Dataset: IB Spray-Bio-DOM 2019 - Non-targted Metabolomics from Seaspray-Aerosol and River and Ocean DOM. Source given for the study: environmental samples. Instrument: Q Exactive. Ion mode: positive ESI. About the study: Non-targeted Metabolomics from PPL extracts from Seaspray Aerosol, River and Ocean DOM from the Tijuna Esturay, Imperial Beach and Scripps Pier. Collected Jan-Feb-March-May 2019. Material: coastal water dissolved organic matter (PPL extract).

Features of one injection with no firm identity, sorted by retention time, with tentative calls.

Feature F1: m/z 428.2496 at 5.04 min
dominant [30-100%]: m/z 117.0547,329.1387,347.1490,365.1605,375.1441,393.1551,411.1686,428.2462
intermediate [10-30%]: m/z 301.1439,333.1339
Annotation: Small ions: 117.0547 C5H9O3+. No formula scored well. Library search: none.

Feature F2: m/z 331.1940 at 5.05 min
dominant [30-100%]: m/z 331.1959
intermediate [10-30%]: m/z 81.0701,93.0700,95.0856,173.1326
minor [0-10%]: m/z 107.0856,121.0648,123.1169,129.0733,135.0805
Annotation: Candidate ion formulas, none certain: C17H31O4S+ (100% of fragment height). The first would be C17H30O4S as [M+H]+. If C17H31O4S+: peaks explained: 173.1326 C13H17+, 135.0805 C9H11O+, 129.0733 C7H13S+, 123.1169 C9H15+, 121.0648 C8H9O+, 107.0856 C8H11+, 95.0856 C7H11+, 93.0700 C7H9+, 81.0701 C6H9+. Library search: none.

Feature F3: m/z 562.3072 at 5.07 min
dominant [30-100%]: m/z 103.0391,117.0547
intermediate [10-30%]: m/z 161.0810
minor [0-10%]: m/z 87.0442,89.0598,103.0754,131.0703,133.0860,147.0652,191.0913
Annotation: Tentatively COC(=O)COCCOCCOCCOCCOCCOCCOCCOCCOCCOCC(=O)O (C23H44O14, [M+NH4]+).
Structure candidates for C23H44O14 [M+NH4]+, most likely first: COC(=O)COCCOCCOCCOCCOCCOCCOCCOCCOCCOCC(=O)O (0.63); none of these (0.37)
Annotated peaks: 161.0810: C7H13O4+; 147.0652: C6H11O4+; 133.0860: C6H13O3+; 117.0547: C5H9O3+; 103.0754: C5H11O2+; 103.0391: C4H7O3+; 89.0598: C4H9O2+; 87.0442: C4H7O2+

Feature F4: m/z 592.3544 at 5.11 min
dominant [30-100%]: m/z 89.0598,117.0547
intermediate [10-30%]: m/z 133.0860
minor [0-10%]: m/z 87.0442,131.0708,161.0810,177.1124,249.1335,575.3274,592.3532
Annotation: [M+NH4]+ of C25H50O14, probably COC(=O)COCCOCCOCCOCCOCCOCCOCCOCCOCCOCCOCCO. Class: Carboxylic acids and derivatives.
Structure candidates for C25H50O14 [M+NH4]+, most likely first: COC(=O)COCCOCCOCCOCCOCCOCCOCCOCCOCCOCCOCCO (0.74); none of these (0.26)
Annotated peaks: 592.3532: C25H54NO14+ precursor; 177.1124: C8H17O4+ from *CCOCCOCCOCCO; 161.0810: C7H13O4+; 133.0860: C6H13O3+ from *CCOCCOCCO; 117.0547: C5H9O3+; 89.0598: C4H9O2+ from *CCOCCO; 87.0442: C4H7O2+

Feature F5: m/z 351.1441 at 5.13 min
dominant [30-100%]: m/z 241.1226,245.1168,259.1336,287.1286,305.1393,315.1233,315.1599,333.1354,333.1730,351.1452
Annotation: C18H23O7+; most likely C18H22O7 as [M+H]+. No structure assigned.
Annotated peaks: 351.1452: C18H23O7+ precursor; 315.1233: C18H19O5+; 305.1393: C17H21O5+; 287.1286: C17H19O4+; 259.1336: C16H19O3+; 245.1168: C15H17O3+; 241.1226: C16H17O2+

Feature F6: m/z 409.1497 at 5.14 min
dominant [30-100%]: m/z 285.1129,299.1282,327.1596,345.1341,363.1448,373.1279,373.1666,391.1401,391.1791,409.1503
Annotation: C20H25O9+; most likely C20H24O9 as [M+H]+. No structure assigned.
Annotated peaks: 409.1503: C20H25O9+ precursor; 391.1401: C20H23O8+; 373.1279: C20H21O7+; 363.1448: C19H23O7+; 345.1341: C19H21O6+; 299.1282: C18H19O4+; 285.1129: C17H17O4+

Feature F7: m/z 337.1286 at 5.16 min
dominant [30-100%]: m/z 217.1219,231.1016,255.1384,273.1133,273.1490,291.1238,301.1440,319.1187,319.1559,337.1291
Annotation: The ion is C17H21O7+.
Annotated peaks: 337.1291: C17H21O7+ precursor; 319.1187: C17H19O6+; 291.1238: C16H19O5+; 273.1133: C16H17O4+; 231.1016: C14H15O3+; 217.1219: C14H17O2+

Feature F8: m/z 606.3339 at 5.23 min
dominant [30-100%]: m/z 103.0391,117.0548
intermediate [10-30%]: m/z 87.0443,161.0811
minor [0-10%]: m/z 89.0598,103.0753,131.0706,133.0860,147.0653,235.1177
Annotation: [M+NH4]+ of C25H48O15, probably COC(=O)COCCOCCOCCOCCOCCOCCOCCOCCOCCOCCOCC(=O)O. Class: Carboxylic acids and derivatives.
Structure candidates for C25H48O15 [M+NH4]+, most likely first: COC(=O)COCCOCCOCCOCCOCCOCCOCCOCCOCCOCCOCC(=O)O (0.71); none of these (0.29)
Annotated peaks: 161.0811: C7H13O4+ from *CCOCCOCC(=O)OC; 147.0653: C6H11O4+; 133.0860: C6H13O3+; 117.0548: C5H9O3+ from *CCOCC(=O)OC; 103.0753: C5H11O2+; 103.0391: C4H7O3+; 89.0598: C4H9O2+; 87.0443: C4H7O2+

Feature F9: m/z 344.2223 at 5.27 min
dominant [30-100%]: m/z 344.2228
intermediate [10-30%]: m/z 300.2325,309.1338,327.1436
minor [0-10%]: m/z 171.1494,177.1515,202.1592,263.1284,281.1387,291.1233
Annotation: Tentative composition C21H30NO3+.

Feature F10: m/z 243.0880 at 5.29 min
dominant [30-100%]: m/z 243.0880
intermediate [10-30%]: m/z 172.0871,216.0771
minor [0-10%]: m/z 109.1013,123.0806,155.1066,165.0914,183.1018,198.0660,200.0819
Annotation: [M+H]+ of C12H10N4O2, probably lumichrome, Cc1cc2nc3[nH]c(=O)[nH]c(=O)c3nc2cc1C. Class: Pteridines and derivatives.
Structure candidates for C12H10N4O2 [M+H]+, most likely first: lumichrome, Cc1cc2nc3[nH]c(=O)[nH]c(=O)c3nc2cc1C (0.75); 8,9-dimethyl-1H-pyrimido[5,4-c]cinnoline-2,4-dione, Cc1cc2nnc3c(=O)[nH]c(=O)[nH]c3c2cc1C (0.05); none of these (0.20)
Annotated peaks: 243.0880: C12H11N4O2+ precursor; 216.0771: C11H10N3O2+; 200.0819: C11H10N3O+; 198.0660: C11H8N3O+; 172.0871: C10H10N3+

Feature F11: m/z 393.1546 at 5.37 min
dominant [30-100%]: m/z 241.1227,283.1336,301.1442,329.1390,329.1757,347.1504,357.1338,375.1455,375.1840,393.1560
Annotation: The ion is C20H25O8+.
Annotated peaks: 393.1560: C20H25O8+ precursor; 357.1338: C20H21O6+; 329.1390: C19H21O5+; 301.1442: C18H21O4+; 283.1336: C18H19O3+; 241.1227: C16H17O2+

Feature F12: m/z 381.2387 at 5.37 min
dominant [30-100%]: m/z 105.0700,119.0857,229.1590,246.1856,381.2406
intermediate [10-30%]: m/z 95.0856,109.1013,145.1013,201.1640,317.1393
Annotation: Small ions: 145.1013 C11H13+, 119.0857 C9H11+, 109.1013 C8H13+, 105.0700 C8H9+, 95.0856 C7H11+. Candidate ion formulas, none certain: C20H33N2O5+ (69% of fragment height). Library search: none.

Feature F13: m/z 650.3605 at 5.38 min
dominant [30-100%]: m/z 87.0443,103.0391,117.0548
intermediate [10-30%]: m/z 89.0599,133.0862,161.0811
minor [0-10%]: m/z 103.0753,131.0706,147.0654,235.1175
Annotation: [M+NH4]+ of C27H52O16, probably COC(=O)COCCOCCOCCOCCOCCOCCOCCOCCOCCOCCOCCOCC(=O)O.
Structure candidates for C27H52O16 [M+NH4]+, most likely first: COC(=O)COCCOCCOCCOCCOCCOCCOCCOCCOCCOCCOCCOCC(=O)O (0.71); none of these (0.29)
Annotated peaks: 161.0811: C7H13O4+ from *CCOCCOCC(=O)OC; 147.0654: C6H11O4+; 133.0862: C6H13O3+; 131.0706: C6H11O3+; 117.0548: C5H9O3+ from *CCOCC(=O)OC; 103.0753: C5H11O2+; 103.0391: C4H7O3+; 89.0599: C4H9O2+; 87.0443: C4H7O2+

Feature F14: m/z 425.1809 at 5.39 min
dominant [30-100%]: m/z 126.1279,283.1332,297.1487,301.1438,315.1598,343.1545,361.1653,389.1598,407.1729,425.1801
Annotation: C21H29O9+; most likely C21H28O9 as [M+H]+. No structure assigned.
Annotated peaks: 425.1801: C21H29O9+ precursor; 389.1598: C21H25O7+; 361.1653: C20H25O6+; 343.1545: C20H23O5+; 315.1598: C19H23O4+; 301.1438: C18H21O4+; 297.1487: C19H21O3+; 283.1332: C18H19O3+

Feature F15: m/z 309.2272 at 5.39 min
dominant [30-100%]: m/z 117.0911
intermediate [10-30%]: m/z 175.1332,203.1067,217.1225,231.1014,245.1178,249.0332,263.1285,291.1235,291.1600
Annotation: C15H33O6+; most likely C15H32O6 as [M+H]+. No structure assigned. Some main peaks are unassigned, so the spectrum may be mixed.

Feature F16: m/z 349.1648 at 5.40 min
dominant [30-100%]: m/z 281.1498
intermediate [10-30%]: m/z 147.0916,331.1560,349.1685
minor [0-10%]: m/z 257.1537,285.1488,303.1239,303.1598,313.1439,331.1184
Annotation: C19H25O6+; most likely C19H24O6 as [M+H]+. No structure assigned. Some main peaks are unassigned, so the spectrum may be mixed.

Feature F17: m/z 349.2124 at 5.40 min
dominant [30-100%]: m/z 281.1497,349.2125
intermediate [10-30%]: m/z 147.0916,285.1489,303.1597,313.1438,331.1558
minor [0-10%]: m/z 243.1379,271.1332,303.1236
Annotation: Tentative composition C19H29N2O4+.
Annotated peaks: 349.2125: C19H29N2O4+ precursor; 303.1597: C18H23O4+; 285.1489: C18H21O3+; 281.1497: C14H21N2O4+; 271.1332: C17H19O3+; 243.1379: C16H19O2+; 147.0916: C9H11N2+

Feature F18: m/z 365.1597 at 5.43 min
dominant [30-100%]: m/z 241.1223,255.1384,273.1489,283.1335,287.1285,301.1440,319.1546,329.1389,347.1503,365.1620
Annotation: Mass differences fit H2O to 347.1503, 2 H2O to 329.1389, CH2O2 to 319.1546, CH2O2 + H2O to 301.1440. No formula scored well. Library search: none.

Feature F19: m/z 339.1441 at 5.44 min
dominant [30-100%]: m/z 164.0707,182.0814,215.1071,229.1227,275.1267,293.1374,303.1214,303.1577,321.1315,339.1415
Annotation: No formula scored well. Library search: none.

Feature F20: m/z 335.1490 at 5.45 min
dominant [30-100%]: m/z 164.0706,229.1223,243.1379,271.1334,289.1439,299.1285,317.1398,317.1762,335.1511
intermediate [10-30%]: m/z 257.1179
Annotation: C18H23O6+; most likely C18H22O6 as [M+H]+. No structure assigned.
Annotated peaks: 335.1511: C18H23O6+ precursor; 299.1285: C18H19O4+; 289.1439: C17H21O4+; 271.1334: C17H19O3+; 257.1179: C16H17O3+; 243.1379: C16H19O2+; 229.1223: C15H17O2+

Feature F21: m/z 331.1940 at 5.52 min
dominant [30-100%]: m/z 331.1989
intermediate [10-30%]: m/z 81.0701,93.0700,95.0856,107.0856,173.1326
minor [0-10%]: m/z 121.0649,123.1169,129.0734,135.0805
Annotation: Candidate ion formulas, none certain: C17H31O4S+ (100% of fragment height). The first would be C17H30O4S as [M+H]+. If C17H31O4S+: peaks explained: 173.1326 C13H17+, 135.0805 C9H11O+, 129.0734 C7H13S+, 123.1169 C9H15+, 121.0649 C8H9O+, 107.0856 C8H11+, 95.0856 C7H11+, 93.0700 C7H9+, 81.0701 C6H9+. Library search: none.

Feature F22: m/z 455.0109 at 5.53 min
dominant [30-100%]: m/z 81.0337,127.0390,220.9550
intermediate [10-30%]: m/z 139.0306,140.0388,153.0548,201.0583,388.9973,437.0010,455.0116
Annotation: Mass differences fit H2O to 437.0010. Small ions: 153.0548 C8H9O3+, 127.0390 C6H7O3+, 81.0337 C5H5O+. No formula scored well. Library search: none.

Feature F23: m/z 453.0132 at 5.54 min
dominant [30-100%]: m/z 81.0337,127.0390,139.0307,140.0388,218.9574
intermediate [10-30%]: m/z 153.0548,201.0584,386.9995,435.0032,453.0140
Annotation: Mass differences fit H2O to 435.0032. Small ions: 153.0548 C8H9O3+, 127.0390 C6H7O3+, 81.0337 C5H5O+. No formula scored well. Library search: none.

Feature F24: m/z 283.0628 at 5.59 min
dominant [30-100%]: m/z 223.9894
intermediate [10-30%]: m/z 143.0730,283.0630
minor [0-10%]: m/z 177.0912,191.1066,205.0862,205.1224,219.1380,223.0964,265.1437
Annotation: Mass differences fit C3H9N to 223.9894. Candidate ion formulas, none certain: C16H12ClN2O+ (37% of fragment height). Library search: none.

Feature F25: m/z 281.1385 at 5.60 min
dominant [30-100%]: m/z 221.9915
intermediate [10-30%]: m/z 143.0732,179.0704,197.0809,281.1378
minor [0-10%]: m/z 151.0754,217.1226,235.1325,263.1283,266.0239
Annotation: C15H21O5+; most likely C15H20O5 as [M+H]+. No structure assigned. Some main peaks are unassigned, so the spectrum may be mixed.

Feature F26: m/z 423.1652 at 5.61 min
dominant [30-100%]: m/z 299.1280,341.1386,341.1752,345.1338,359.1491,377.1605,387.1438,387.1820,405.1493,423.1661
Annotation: C21H27O9+; most likely C21H26O9 as [M+H]+. No structure assigned.
Annotated peaks: 423.1661: C21H27O9+ precursor; 387.1438: C21H23O7+; 377.1605: C20H25O7+; 359.1491: C20H23O6+; 345.1338: C19H21O6+; 341.1386: C20H21O5+; 299.1280: C18H19O4+

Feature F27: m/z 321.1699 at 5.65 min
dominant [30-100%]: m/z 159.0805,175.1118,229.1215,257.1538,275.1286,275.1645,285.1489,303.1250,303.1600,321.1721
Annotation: Mass differences fit H2O to 303.1600, 2 H2O to 285.1489, C2H6O to 275.1286, CH2O2 + H2O to 257.1538. No formula scored well. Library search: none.

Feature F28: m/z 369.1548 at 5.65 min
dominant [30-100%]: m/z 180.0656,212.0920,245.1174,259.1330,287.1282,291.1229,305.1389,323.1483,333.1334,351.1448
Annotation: C18H25O8+; most likely C18H24O8 as [M+H]+. No structure assigned.
Annotated peaks: 351.1448: C18H23O7+; 333.1334: C18H21O6+; 323.1483: C17H23O6+; 305.1389: C17H21O5+; 291.1229: C16H19O5+; 287.1282: C17H19O4+; 259.1330: C16H19O3+; 245.1174: C15H17O3+

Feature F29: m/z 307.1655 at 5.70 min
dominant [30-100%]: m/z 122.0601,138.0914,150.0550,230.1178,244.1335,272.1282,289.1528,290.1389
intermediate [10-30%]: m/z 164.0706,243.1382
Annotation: Mass differences fit NH3 to 290.1389, H2O + NH3 to 272.1282. Small ions: 138.0914 C8H12NO+, 122.0601 C7H8NO+. No formula scored well. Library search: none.

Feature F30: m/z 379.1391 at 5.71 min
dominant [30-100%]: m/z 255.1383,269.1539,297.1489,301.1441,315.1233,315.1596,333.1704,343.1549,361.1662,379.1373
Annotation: Tentative composition C19H23O8+.
Annotated peaks: 379.1373: C19H23O8+ precursor; 315.1233: C18H19O5+; 301.1441: C18H21O4+; 255.1383: C17H19O2+

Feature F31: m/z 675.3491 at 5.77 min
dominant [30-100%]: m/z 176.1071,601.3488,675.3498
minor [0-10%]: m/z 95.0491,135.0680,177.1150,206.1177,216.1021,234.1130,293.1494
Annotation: Mass differences fit C2H2O3 to 601.3488. Candidate ion formulas, none certain: C35H51N2O11+ (100% of fragment height). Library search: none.

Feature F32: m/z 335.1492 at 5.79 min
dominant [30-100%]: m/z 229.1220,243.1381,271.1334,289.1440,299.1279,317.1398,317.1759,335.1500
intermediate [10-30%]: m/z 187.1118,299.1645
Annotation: C18H23O6+; most likely C18H22O6 as [M+H]+. No structure assigned.
Annotated peaks: 335.1500: C18H23O6+ precursor; 299.1279: C18H19O4+; 289.1440: C17H21O4+; 271.1334: C17H19O3+; 243.1381: C16H19O2+; 229.1220: C15H17O2+; 187.1118: C13H15O+

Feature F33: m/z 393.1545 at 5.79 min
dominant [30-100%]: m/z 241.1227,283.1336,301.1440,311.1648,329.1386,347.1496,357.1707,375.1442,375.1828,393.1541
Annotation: C20H25O8+; most likely C20H24O8 as [M+H]+. No structure assigned.
Annotated peaks: 393.1541: C20H25O8+ precursor; 375.1442: C20H23O7+; 347.1496: C19H23O6+; 329.1386: C19H21O5+; 301.1440: C18H21O4+; 283.1336: C18H19O3+; 241.1227: C16H17O2+

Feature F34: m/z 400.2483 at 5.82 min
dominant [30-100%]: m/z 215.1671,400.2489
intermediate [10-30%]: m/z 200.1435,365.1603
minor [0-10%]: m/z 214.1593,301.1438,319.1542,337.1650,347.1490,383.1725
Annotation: Tentative composition C24H34NO4+.
Annotated peaks: 400.2489: C24H34NO4+ precursor; 301.1438: C18H21O4+; 215.1671: C15H21N+•; 214.1593: C15H20N+; 200.1435: C14H18N+
